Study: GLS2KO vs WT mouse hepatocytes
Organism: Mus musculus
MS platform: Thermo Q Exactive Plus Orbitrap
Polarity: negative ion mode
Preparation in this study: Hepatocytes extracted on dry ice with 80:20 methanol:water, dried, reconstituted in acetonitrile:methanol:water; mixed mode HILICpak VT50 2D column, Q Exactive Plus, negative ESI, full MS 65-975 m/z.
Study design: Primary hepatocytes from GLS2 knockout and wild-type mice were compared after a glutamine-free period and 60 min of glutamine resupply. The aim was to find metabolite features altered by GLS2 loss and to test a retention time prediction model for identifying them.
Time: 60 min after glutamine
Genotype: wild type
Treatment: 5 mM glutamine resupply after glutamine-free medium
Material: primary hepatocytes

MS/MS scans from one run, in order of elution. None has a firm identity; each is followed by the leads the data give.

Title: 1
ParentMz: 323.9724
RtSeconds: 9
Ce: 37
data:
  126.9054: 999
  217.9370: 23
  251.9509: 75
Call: Reads as inorganic or metal-containing ion.

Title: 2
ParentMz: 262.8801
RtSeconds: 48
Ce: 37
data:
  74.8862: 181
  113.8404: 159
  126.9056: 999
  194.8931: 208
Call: Reads as inorganic or metal-containing ion.

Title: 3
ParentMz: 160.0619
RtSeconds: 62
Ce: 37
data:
  51.8318: 64
  59.0138: 999  # C2H3O2-
  60.3359: 59
  67.8171: 61
  71.7481: 239
  74.0250: 439  # C2H4NO2-
  100.0641: 63
  150.3497: 58
Call: Composition C6H10NO4-; not identified further.
